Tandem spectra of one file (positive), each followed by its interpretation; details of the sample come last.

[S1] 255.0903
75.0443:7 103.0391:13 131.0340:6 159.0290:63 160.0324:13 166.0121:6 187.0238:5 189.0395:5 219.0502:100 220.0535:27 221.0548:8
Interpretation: Ion C8H16NO8+, likely [M+NH4]+ of C8H12O8; structure open. The selected precursor is its M+1 isotope peak. (p = 0.81). RT 0.6 min.

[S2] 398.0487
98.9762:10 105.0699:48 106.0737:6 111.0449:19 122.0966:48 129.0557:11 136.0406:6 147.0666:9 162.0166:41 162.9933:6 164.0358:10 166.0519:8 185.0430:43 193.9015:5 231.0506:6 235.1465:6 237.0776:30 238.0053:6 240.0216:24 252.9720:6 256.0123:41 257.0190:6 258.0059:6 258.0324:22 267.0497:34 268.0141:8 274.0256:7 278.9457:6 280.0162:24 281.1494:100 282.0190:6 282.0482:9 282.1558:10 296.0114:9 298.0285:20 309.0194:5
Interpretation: Ion formula probably C14H17KNO10+. Another ion of the same compound would help confirm this. RT 0.8 min.

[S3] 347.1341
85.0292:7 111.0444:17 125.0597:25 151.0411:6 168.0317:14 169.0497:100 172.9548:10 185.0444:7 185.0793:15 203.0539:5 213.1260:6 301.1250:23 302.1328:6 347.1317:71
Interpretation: Low-mass fragments fit 111.0444 C6H7O2+, 85.0292 C4H5O2+. RT 1.0 min.

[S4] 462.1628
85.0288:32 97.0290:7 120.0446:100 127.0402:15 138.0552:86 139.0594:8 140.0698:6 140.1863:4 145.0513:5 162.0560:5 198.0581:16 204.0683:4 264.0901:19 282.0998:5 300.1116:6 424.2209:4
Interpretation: Low-mass fragments fit 138.0552 C7H8NO2+, 97.0290 C5H5O2+, 85.0288 C4H5O2+. RT 1.1 min.

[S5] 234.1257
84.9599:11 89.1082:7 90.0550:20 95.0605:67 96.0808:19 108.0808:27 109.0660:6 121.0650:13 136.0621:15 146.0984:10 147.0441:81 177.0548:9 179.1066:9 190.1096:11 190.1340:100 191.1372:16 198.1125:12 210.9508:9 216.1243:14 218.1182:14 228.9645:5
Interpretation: Low-mass fragments fit 121.0650 C8H9O+, 108.0808 C7H10N+, 96.0808 C6H10N+, 95.0605 C5H7N2+, 90.0550 C3H8NO2+. RT 1.3 min.

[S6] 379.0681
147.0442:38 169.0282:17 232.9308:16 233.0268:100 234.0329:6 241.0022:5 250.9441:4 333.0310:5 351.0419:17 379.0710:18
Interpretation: Candidate ion formulas, none certain: C13H16N4NaO6S+ 0.11. RT 1.3 min.

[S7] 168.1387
79.0546:4[C6H7+ (C4H11NO lost)] 81.0701:21[C6H9+ (C4H9NO lost)] 82.0733:1 84.9599:35 85.9633:3 86.9559:2 91.0544:23[C7H7+ (C3H11NO lost)] 92.0586:2 93.0699:2[C7H9+ (C3H9NO lost)] 95.0492:2[C6H7O+ (C4H11N lost)] 95.0857:3[C7H11+ (C3H7NO lost)] 102.9703:8 105.0701:4[C8H9+ (C2H9NO lost)] 105.9629:2 107.0856:3[C8H11+ (C2H7NO lost)] 109.0649:7[C7H9O+ (C3H9N lost)] 110.0602:5[C6H8NO+ (C4H10 lost)] 116.9663:7 120.9809:3 122.0966:3[C8H12N+ (C2H6O lost)] 123.0805:2[C8H11O+ (C2H7N lost)] 123.1170:6[C9H15+ (CH3NO lost)] 124.0759:2[C7H10NO+ (C3H8 lost)] 126.0314:3 128.0193:5 133.1013:3 139.9823:5 140.0710:1 141.0547:31 143.9989:2 144.9633:2 146.0321:2 150.1279:5[C10H16N+ (H2O lost)] 151.1119:15[C10H15O+ (NH3 lost)] 152.1156:2 168.1385:100[precursor]
Interpretation: Ion formula C10H18NO+; adduct and structure open. (p = 0.98). RT 1.4 min.
Candidates, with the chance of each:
Atagabalin, CC1CC(CN)(CC(=O)O)CC1C as [M+H-H2O]+ 0.25
Buccoxime, CC12CCCC(C)(CC1)C2=NO as [M+H]+ 0.05
5,7,7-trimethyl-2-azabicyclo[4.1.1]octan-3-one, CC1CC(=O)NC2CC1C2(C)C as [M+H]+ 0.03
not listed 0.67

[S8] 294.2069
81.0707:8[C6H9+] 84.0453:27[C4H6NO+] 84.9603:8 85.0287:57[C4H5O2+] 86.0972:9[C5H12N+] 87.0809:7[C5H11O+] 95.0865:7[C7H11+] 97.0291:5[C5H5O2+] 102.0639:4 109.1023:6 113.9574:4 120.0808:100[C8H10N+] 121.0658:6[C8H9O+] 121.0850:6 127.0401:9[C6H7O3+] 130.0511:7 136.0758:51[C8H10NO+] 145.0506:10 158.0620:5 163.0408:7 166.0862:57[C9H12NO2+] 167.1088:6 186.0932:6 197.0416:5 197.0579:8 208.9863:6 216.8931:7 221.1197:5 230.9120:8 244.8892:17 248.9233:6 252.9766:5 267.8865:5 272.8846:6 276.1999:10
Interpretation: Ion C17H28NO3+, likely [M+H]+ of C17H27NO3; structure open. (p = 0.76). RT 1.5 min.

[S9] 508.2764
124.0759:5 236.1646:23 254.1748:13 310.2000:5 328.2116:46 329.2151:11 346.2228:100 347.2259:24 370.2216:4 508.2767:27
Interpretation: Losses from the precursor: C6H10O5 to 346.2228, C6H12O6 to 328.2116. Low-mass fragments fit 124.0759 C7H10NO+. Candidate ion formulas, none certain: C24H46NO6S2+ 0.14. RT 2.1 min.

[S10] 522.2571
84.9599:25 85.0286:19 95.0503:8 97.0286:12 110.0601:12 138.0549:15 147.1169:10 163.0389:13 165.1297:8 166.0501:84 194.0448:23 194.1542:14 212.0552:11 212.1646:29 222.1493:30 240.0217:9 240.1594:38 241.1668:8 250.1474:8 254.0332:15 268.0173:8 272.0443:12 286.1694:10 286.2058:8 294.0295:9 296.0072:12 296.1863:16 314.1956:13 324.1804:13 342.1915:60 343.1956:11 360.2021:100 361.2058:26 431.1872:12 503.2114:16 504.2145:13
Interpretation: Low-mass fragments fit 147.1169 C11H15+, 97.0286 C5H5O2+, 85.0286 C4H5O2+. RT 2.1 min.

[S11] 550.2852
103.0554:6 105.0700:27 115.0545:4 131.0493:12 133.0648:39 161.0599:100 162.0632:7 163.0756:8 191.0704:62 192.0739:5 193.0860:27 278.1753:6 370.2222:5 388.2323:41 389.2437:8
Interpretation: Losses from the precursor: C6H10O5 to 388.2323. Low-mass fragments fit 105.0700 C8H9+. RT 2.2 min.

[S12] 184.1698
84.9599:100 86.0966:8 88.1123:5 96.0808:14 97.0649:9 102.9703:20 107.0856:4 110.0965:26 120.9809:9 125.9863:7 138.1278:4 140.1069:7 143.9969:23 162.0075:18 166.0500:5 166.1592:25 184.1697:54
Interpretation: Ion formula C11H22NO+; adduct and structure open. This scan alone may not settle the call. Some main peaks are unassigned, so the spectrum may be mixed. RT 2.3 min.

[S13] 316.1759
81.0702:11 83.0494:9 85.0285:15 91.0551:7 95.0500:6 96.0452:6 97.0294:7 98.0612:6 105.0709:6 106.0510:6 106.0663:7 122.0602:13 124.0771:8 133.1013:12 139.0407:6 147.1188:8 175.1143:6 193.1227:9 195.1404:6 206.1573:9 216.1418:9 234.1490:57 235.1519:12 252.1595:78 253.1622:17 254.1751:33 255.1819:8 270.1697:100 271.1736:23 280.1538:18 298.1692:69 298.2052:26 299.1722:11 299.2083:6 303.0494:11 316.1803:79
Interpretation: Losses from the precursor: 2 H2O to 280.1538, CH2O2 to 270.1697, CH2O2 + H2O to 252.1595. Low-mass fragments fit 122.0602 C7H8NO+, 96.0452 C5H6NO+, 95.0500 C6H7O+, 91.0551 C7H7+, 85.0285 C4H5O2+, 83.0494 C5H7O+, 81.0702 C6H9+. RT 2.5 min.

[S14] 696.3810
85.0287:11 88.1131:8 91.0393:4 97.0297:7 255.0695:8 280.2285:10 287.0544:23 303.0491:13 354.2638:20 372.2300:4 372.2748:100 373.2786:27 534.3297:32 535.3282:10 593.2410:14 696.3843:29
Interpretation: Losses from the precursor: C6H10O5 to 534.3297, C12H20O10 to 372.2748. Low-mass fragments fit 85.0287 C4H5O2+. RT 2.6 min.

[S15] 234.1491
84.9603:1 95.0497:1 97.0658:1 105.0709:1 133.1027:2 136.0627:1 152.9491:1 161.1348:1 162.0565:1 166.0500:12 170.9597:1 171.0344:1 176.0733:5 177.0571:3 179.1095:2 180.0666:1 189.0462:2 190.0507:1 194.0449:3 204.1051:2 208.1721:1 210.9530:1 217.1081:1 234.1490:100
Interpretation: Ion formula probably C14H20NO2+. Another ion of the same compound would help confirm this. RT 2.7 min.

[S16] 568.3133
105.0700:37[C8H9+] 122.0968:4[C8H12N+] 150.0552:8[C8H8NO2+] 184.0737:8 184.1127:4[C13H14N+] 194.0450:7[C9H8NO4+] 296.2017:6[C20H26NO+] 314.2109:14[C20H28NO2+] 315.0963:8 332.2216:4[C20H30NO3+] 388.2485:20[C23H34NO4+] 389.2517:6 406.2591:100[C23H36NO5+] 407.2624:31 568.3126:30[precursor]
Interpretation: Ion formula probably C29H46NO10+. (p = 0.52). RT 2.9 min.

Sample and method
Species: Zea mays
Acquired on: Q-Exactive
Preparation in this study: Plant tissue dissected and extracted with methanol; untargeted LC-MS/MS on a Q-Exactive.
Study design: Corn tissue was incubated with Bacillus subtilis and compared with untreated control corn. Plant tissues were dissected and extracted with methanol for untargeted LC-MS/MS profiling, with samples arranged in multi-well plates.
Extract: methanol
Treatment: untreated control
Material: corn plant tissue
Project: Corn-Bacillus Interaction V
MassIVE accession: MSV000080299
